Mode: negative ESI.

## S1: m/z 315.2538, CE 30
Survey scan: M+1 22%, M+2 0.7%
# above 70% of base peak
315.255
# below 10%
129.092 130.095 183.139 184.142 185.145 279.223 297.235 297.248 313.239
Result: Composition C18H35O4-; not identified further. It comes off at 1.3 min.

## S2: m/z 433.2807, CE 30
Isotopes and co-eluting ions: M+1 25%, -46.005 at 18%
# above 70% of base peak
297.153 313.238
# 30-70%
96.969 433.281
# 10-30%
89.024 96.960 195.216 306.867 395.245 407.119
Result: Composition C22H41O8-; not identified further. A better scan would help confirm this. It comes off at 1.3 min.

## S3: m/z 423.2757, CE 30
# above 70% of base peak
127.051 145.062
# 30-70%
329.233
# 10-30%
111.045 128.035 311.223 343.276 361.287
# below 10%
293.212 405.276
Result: No formula scored well. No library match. The spectrum may be mixed. It comes off at 1.3 min.

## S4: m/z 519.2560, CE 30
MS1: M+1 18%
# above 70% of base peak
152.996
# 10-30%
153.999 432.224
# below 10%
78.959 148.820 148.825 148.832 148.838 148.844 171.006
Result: Probably LPS 18:3, C24H42NO9P, as [M-H]-. The selected precursor is its M+1 isotope peak. It comes off at 1.3 min.

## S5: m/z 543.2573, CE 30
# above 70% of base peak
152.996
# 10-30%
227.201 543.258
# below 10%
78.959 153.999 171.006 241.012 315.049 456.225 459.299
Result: Probably LPS 20:5, C26H42NO9P, as [M-H]-. The selected precursor is its M+1 isotope peak. It comes off at 1.3 min.

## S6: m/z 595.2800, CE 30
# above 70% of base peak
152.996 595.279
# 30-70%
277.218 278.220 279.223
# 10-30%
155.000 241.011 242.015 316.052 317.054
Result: Best ion formula, uncertain: C27H46O12P-. The selected precursor is its M+2 isotope peak. It comes off at 1.3 min.

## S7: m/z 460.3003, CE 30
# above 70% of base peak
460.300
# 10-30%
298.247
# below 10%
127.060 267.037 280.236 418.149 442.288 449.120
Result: Composition C24H43O8-; not identified further. The selected precursor is its M+1 isotope peak. It comes off at 1.3 min.

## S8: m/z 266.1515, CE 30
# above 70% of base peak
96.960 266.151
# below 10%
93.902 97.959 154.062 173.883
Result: C12H25O4S-; most likely C12H26O4S as [M-H]-. No structure assigned. Class: Organic sulfuric acids and derivatives. The selected precursor is its M+1 isotope peak. It comes off at 1.3 min.

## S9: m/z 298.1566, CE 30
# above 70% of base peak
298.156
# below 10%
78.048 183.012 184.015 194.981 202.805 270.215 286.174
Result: Composition C16H25O3S-; not identified further. The selected precursor is its M+1 isotope peak. It comes off at 1.3 min.

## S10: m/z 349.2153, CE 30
# above 70% of base peak
313.238 [C18H33O4- (HCl lost)]
# 10-30%
129.092 [C7H13O2-] 183.139 [C11H19O2-] 295.228 [C18H31O3- (H3ClO lost)]
# below 10%
112.986 195.139 201.113 265.148 277.217 311.223
Result: Tentatively the lipid FA 18:1;O2 (C18H34O4, [M+Cl]-). It comes off at 1.3 min.

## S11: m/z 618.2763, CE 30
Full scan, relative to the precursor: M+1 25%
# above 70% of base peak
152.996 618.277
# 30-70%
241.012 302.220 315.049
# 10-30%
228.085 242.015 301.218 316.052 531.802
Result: Composition C29H46O12P-; not identified further. Class: Glycerophospholipids. The selected precursor is its M+1 isotope peak. It comes off at 1.3 min.

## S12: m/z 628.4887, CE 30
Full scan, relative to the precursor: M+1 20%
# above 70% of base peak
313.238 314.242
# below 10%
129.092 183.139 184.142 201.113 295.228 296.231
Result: Composition C36H67O8-; not identified further. The selected precursor is its M+1 isotope peak. It comes off at 1.4 min.

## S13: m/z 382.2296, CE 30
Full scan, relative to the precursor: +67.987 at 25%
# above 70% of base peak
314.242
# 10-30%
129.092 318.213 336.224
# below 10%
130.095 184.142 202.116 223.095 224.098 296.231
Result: Losses from the precursor: CH2O2 to 336.224, CH2O2 + H2O to 318.213. No formula scored well. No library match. It comes off at 1.4 min.

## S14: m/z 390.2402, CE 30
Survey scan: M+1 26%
# above 70% of base peak
390.240 [C21H32N3O4- precursor]
# below 10%
98.037 109.931 116.982 166.077 175.014 188.089 330.896 372.229 [C21H30N3O3- (H2O lost)]
Result: Best ion formula, uncertain: C21H32N3O4-. It comes off at 1.4 min.

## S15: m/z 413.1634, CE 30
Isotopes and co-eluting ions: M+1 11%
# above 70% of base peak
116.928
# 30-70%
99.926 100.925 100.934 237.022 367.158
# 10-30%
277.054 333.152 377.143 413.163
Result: Losses from the precursor: 2 H2O to 377.143, CH2O2 to 367.158. No formula scored well. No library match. It comes off at 1.4 min.

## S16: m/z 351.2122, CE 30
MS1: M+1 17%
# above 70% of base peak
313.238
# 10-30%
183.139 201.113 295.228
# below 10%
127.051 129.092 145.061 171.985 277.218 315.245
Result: Tentatively the lipid FA 18:1;O2 (C18H34O4, [M+Cl]-). The selected precursor is its M+2 isotope peak. It comes off at 1.4 min.

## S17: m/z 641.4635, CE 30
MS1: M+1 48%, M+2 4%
# above 70% of base peak
329.233 [C18H33O5-] 641.464 [C36H65O9- precursor]
# below 10%
171.102 [C9H15O3-] 187.054 293.212 [C18H29O3-] 298.322 311.224 [C18H31O4-] 313.238 [C18H33O4-] 327.218 [C18H31O5-] 521.666
Result: Best ion formula, uncertain: C36H65O9-. It comes off at 1.4 min.

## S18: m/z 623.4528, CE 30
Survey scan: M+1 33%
# above 70% of base peak
313.238 [C18H33O4-]
# 10-30%
311.222 [C18H31O4-]
# below 10%
171.102 183.139 201.113 291.197 295.227 309.207 [C18H29O4-] 313.217 407.991
Result: C36H63O8-; most likely C36H64O8 as [M-H]-. No structure assigned. Class: Fatty Acyls. It comes off at 1.4 min.

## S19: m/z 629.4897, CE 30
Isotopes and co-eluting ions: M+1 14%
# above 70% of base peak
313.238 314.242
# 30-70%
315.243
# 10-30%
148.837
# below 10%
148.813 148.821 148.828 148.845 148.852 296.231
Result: Best ion formula, uncertain: C36H67O8-. The selected precursor is its M+2 isotope peak. It comes off at 1.4 min.

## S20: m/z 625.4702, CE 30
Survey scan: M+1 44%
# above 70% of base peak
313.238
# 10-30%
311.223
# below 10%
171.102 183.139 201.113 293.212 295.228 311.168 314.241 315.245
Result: Candidate ion formulas, none certain: C37H61N4O4- (score 0.18, explains 92%). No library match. It comes off at 1.4 min.

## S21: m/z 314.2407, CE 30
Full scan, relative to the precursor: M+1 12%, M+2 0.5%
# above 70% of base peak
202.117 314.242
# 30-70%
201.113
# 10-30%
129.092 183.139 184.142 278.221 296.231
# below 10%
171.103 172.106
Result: Best ion formula, uncertain: C18H33O4-. The selected precursor is its M+1 isotope peak. It comes off at 1.4 min.

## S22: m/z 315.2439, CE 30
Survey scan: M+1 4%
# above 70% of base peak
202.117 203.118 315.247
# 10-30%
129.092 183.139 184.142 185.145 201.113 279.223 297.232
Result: Losses from the precursor: H2O to 297.232, 2 H2O to 279.223. No formula scored well. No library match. It comes off at 1.4 min.

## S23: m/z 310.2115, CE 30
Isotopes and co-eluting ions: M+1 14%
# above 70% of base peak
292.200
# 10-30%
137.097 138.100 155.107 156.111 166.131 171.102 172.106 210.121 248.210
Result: Composition C18H29O4-; not identified further. The selected precursor is its M+1 isotope peak. It comes off at 1.4 min.

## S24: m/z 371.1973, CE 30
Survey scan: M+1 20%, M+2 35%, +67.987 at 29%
# above 70% of base peak
313.238 [C18H33O4- (ClNa lost)]
# 10-30%
201.113 [C10H17O4-] 223.095 [C10H16NaO4-] 371.196 [C18H33ClNaO4- precursor]
# below 10%
274.967 287.224 [C16H31O4- (C2H2ClNa lost)] 295.227 297.149 317.210 322.711
Result: Best ion formula, uncertain: C18H33ClNaO4-. This ion alone may not settle the call. It comes off at 1.5 min.

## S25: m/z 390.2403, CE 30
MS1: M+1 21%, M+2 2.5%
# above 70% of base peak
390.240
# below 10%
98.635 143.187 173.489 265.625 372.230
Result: Best ion formula, uncertain: C21H32N3O4-. A better scan would help confirm this. It comes off at 1.5 min.

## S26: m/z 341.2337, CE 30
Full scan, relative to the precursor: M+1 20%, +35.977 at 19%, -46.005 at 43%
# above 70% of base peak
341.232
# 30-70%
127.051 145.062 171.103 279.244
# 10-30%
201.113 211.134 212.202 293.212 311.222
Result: Best ion formula, uncertain: C19H33O5-. It comes off at 1.5 min.

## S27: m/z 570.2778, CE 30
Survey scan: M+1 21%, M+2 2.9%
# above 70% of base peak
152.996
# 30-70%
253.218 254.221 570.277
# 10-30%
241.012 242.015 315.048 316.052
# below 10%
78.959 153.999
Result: Probably LPI 16:1, C25H47O12P, as [M-H]-. The selected precursor is its M+1 isotope peak. It comes off at 1.5 min.

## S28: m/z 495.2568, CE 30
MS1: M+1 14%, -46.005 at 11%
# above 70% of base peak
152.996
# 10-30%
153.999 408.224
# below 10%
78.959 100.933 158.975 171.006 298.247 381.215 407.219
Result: Composition C22H41NO9P-; not identified further. Class: Glycerophospholipids. The selected precursor is its M+1 isotope peak. It comes off at 1.5 min.

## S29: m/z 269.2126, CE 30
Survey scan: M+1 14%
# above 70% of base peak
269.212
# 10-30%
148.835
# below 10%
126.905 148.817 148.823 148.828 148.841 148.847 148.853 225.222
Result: Best ion formula, uncertain: C16H29O3-. It comes off at 1.5 min.

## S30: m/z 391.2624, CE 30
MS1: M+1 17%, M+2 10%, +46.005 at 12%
# above 70% of base peak
78.959 [O3P-]
# 10-30%
96.970 [H2O4P-] 391.268
# below 10%
126.904 186.939 271.333
Result: C20H40O5P-; most likely C20H41O5P as [M-H]-. No structure assigned. It comes off at 1.5 min.

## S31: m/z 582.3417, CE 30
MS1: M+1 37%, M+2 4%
# above 70% of base peak
297.244 [C18H33O3-]
# 10-30%
522.321 [C25H49NO8P- (C2H4O2 lost)]
# below 10%
75.083 96.026 224.031 279.234 408.759 469.458
Result: Probably LPC 18:1;O, C26H52NO8P, as [M+HCOO]-. It comes off at 1.6 min.

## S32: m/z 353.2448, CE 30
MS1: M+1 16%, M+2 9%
# above 70% of base peak
145.062 [C5H9N2O3-]
# 30-70%
127.051 [C5H7N2O2-] 291.245 [C18H31N2O- (CH2O3 lost)]
# 10-30%
101.072 [C4H9N2O-] 128.035 [C5H6NO3-] 172.028 216.966 353.245 [C19H33N2O4- precursor]
# below 10%
215.839 324.292
Result: Tentatively the lipid FA 14:1 amide of glutamine (C19H34N2O4, [M-H]-). It comes off at 1.6 min.

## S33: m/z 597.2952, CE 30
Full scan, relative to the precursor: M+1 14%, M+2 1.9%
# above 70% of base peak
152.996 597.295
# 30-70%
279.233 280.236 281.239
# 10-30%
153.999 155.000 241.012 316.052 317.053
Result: Best ion formula, uncertain: C27H48O12P-. The selected precursor is its M+2 isotope peak. It comes off at 1.6 min.

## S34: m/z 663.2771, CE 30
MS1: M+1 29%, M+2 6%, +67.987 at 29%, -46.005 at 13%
# above 70% of base peak
595.289
# 30-70%
152.996 [C3H6O5P-] 279.233 [C18H31O2-]
# 10-30%
241.012 [C6H10O8P-] 315.049 [C9H16O10P-]
# below 10%
171.006 [C3H8O6P-] 223.001 [C6H8O7P-] 326.920 333.060 397.190
Result: Best ion formula, uncertain: C30H48O14P-. This ion alone may not settle the call. It comes off at 1.6 min.

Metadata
Organism: Helicoverpa armigera
Mass spectrometer: Thermo Fusion Tribrid Orbitrap
Study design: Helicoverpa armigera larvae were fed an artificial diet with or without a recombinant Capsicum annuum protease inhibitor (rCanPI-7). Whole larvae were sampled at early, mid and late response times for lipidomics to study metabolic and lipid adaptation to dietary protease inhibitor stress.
Treatment: artificial diet (control)
Material: whole larvae
Method: negative mode
Medium: artificial diet
Time: late response (48 h)
Title: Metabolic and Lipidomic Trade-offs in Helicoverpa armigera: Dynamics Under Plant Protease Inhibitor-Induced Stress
